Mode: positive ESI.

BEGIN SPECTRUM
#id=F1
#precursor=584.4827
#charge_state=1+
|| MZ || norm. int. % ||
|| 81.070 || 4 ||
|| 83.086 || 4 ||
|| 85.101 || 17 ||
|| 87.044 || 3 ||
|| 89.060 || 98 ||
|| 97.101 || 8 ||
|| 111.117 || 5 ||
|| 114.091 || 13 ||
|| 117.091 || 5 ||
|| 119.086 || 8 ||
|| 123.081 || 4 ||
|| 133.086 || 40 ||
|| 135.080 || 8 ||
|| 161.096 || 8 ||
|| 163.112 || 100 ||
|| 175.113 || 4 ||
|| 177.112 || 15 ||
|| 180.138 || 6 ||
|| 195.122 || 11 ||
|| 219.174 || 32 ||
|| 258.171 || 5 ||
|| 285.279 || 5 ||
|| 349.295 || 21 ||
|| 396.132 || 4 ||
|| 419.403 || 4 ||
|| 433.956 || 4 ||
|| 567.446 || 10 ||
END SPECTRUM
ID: By mass alone: 163.112 C11H15O+, 133.086 C6H13O3+, 119.086 C9H11+, 111.117 C8H15+, 97.101 C7H13+, 89.060 C4H9O2+, 85.101 C6H13+. tR 6.7 min.

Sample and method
Source given for the study: environmental samples
Acquired on: Q Exactive
Material: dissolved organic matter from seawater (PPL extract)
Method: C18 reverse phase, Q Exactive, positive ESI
Extract: solid phase extraction (PPL), methanol
Data set: Lab ETNP 2017 and 2018
Accession: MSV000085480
